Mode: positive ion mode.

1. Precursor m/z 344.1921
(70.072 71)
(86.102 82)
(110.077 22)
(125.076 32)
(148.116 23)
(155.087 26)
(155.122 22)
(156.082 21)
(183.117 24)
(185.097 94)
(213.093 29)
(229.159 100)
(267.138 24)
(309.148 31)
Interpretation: No annotation. Elutes at 164 s.

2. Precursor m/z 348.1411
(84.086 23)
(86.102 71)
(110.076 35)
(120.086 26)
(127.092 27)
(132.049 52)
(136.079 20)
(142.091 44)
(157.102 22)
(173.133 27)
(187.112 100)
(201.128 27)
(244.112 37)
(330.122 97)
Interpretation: Unknown. Elutes at 180 s.

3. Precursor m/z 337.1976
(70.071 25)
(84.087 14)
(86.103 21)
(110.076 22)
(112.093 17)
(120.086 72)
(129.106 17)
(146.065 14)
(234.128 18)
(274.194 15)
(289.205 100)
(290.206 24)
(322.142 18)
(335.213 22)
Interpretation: Reads as calcium adduct ion (CaC14H35NO3S+). Elutes at 184 s.

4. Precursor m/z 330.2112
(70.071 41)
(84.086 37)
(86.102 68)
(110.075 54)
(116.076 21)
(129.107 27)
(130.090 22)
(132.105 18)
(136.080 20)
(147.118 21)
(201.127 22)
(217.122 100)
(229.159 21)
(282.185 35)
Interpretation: Unknown. Elutes at 154 s.

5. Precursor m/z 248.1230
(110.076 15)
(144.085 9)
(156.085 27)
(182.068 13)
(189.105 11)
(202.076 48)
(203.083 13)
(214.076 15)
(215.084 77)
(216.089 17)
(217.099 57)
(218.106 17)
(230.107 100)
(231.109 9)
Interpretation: Reads as metal adduct ion. Elutes at 153 s.

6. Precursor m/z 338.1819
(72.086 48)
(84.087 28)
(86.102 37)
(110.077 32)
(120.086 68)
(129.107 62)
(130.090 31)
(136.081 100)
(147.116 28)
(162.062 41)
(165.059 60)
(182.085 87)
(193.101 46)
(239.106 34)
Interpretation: Unassigned. Elutes at 158 s.

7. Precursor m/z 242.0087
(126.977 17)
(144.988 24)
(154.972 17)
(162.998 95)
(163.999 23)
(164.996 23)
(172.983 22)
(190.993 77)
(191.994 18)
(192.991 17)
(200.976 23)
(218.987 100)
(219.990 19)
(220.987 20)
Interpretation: Reads as inorganic or metal-containing ion. Elutes at 15 s.

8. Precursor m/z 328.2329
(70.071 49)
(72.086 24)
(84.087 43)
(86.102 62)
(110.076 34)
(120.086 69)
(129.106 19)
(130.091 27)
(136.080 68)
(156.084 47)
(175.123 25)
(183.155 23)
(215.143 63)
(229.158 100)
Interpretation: Tentative composition C14H34NO7+. This spectrum alone may not be enough to confirm it. Much of the strong signal is not assigned to this ion. Elutes at 183 s.

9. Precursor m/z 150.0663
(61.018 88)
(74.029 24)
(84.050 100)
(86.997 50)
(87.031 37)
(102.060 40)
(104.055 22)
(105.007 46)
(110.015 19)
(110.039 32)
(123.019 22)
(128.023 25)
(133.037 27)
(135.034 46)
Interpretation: Unknown. Elutes at 23 s.

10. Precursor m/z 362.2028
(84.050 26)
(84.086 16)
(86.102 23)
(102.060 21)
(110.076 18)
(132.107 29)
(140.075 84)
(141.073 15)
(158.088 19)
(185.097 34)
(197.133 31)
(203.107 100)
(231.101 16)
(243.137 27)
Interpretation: Not annotated. Elutes at 151 s.

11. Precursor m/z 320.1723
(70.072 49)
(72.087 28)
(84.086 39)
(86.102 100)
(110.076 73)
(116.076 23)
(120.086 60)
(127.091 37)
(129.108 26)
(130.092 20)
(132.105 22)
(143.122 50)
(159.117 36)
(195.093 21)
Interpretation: Tentative composition C15H22N5O3+. This spectrum alone may not be enough to confirm it. Much of the strong signal is not assigned to this ion. Elutes at 182 s.

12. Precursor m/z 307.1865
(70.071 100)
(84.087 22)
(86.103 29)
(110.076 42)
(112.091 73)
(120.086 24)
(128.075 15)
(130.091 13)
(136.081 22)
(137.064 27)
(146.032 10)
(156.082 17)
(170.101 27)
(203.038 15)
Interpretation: No annotation. Elutes at 177 s.

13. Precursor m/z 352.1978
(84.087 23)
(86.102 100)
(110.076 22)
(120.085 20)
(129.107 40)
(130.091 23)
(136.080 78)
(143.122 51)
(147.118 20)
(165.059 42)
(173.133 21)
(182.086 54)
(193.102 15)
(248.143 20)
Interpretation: No confident match or formula. Elutes at 175 s.

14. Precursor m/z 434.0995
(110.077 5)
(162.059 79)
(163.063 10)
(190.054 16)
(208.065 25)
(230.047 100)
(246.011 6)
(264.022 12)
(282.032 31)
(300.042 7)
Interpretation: Not annotated. Elutes at 166 s.

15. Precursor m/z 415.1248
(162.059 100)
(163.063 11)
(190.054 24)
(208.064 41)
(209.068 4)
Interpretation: Formula candidates: C14H27N2O8S2+ (score 0.08, explains 100%). Elutes at 162 s.

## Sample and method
Species: Mus musculus
Instrument: impact
Sample: treatment: uninfected control; health: healthy; time: day 28 post-infection; method: LC-MS C18 positive ESI, maXis Impact; extract: 50% methanol; infection phase: post; material: feces; latitude and longitude as deposited: 32.84 N, 117.26 W
